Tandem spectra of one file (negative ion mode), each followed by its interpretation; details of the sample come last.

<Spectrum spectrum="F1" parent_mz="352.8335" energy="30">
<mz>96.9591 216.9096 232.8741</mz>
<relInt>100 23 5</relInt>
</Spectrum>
Likely inorganic or metal-containing ion. Eluted at 51 s.

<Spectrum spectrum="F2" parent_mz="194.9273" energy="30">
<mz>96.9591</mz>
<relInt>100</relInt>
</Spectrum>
Likely inorganic or metal-containing ion. This scan alone may not settle the call. Eluted at 49 s.

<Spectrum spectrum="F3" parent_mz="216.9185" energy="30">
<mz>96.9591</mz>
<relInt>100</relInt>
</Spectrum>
Likely inorganic or metal-containing ion. This scan alone may not settle the call. The spectrum may be mixed. Eluted at 64 s.

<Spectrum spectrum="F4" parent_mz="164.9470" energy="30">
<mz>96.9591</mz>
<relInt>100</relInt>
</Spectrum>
Likely inorganic or metal-containing ion. This scan alone may not settle the call. Eluted at 52 s.

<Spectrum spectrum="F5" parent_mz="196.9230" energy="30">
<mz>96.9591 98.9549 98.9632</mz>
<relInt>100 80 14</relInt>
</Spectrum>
Likely inorganic or metal-containing ion. Eluted at 49 s.

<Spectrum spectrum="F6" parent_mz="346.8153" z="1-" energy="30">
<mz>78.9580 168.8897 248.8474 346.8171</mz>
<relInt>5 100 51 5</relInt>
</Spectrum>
Likely inorganic or metal-containing ion. Eluted at 55 s.

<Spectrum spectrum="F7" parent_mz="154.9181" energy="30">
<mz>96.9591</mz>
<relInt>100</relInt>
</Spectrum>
Likely inorganic or metal-containing ion. This scan alone may not settle the call. Eluted at 50 s.

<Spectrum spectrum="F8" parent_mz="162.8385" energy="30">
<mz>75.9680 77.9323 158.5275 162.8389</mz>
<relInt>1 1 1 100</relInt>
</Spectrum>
Likely inorganic or metal-containing ion. This scan alone may not settle the call. Eluted at 56 s.

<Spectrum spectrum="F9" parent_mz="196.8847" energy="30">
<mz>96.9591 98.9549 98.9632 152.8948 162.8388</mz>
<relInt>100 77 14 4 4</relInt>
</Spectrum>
Likely inorganic or metal-containing ion. The spectrum may be mixed. Eluted at 52 s.

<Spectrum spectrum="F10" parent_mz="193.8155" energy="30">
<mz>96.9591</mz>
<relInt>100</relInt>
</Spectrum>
Likely inorganic or metal-containing ion. This scan alone may not settle the call. Eluted at 61 s.

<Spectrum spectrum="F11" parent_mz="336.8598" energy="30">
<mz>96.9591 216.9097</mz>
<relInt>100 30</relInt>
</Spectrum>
Likely inorganic or metal-containing ion. This scan alone may not settle the call. Eluted at 49 s.

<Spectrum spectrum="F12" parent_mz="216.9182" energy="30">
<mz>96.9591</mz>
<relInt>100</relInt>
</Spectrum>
Likely inorganic or metal-containing ion. This scan alone may not settle the call. The spectrum may be mixed. Eluted at 50 s.

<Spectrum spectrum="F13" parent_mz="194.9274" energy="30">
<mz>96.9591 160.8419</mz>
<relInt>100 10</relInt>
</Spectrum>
Likely inorganic or metal-containing ion. This scan alone may not settle the call. Eluted at 63 s.

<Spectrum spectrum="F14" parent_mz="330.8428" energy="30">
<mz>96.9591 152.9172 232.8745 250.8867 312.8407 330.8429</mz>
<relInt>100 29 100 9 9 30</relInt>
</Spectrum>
Likely inorganic or metal-containing ion. Eluted at 55 s.

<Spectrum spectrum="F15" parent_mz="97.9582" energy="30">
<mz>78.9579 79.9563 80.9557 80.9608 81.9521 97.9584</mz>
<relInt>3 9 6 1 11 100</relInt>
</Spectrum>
Likely inorganic or metal-containing ion. Eluted at 49 s.

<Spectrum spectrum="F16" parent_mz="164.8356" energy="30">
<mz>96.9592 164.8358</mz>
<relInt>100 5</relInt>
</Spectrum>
Likely inorganic or metal-containing ion. This scan alone may not settle the call. The spectrum may be mixed. Eluted at 61 s.

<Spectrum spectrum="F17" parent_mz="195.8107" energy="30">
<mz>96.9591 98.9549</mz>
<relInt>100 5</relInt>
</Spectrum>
Likely inorganic or metal-containing ion. Eluted at 55 s.

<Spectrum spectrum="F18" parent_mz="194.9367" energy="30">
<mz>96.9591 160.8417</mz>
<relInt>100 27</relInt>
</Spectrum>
Likely inorganic or metal-containing ion. This scan alone may not settle the call. The spectrum may be mixed. Eluted at 66 s.

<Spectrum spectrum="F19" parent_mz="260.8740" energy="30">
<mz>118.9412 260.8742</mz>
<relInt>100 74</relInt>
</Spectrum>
Likely inorganic or metal-containing ion. Eluted at 47 s.

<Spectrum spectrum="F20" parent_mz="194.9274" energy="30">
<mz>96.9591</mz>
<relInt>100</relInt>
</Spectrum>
Likely inorganic or metal-containing ion. This scan alone may not settle the call. Eluted at 56 s.

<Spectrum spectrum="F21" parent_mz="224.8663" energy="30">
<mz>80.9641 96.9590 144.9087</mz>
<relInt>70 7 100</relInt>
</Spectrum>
Likely inorganic or metal-containing ion. Eluted at 52 s.

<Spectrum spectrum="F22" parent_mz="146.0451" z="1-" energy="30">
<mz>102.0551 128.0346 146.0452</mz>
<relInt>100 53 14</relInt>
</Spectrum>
Tentative composition C5H8NO4-. May be an in-source fragment. Eluted at 50 s.

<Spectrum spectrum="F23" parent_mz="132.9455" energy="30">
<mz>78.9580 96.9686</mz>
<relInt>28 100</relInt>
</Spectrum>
Likely inorganic or metal-containing ion. Eluted at 51 s.

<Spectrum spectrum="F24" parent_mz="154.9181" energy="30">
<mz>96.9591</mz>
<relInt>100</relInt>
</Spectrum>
Likely inorganic or metal-containing ion. This scan alone may not settle the call. Eluted at 57 s.

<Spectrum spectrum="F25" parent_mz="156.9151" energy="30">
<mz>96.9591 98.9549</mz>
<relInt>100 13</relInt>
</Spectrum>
Likely inorganic or metal-containing ion. Eluted at 51 s.

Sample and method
Source: Homo sapiens
Mass spectrometer: Thermo Q Exactive Orbitrap
Run details: material: cultured cells; strain: T24 bladder cancer cell line; time: 24 h; method: negative mode, reversed phase; chromatography: Reversed phase; Acquity UPLC HSS T3 (150 x 2.1mm,1.8um); treatment: Hypoxia plus glucose restriction
Project: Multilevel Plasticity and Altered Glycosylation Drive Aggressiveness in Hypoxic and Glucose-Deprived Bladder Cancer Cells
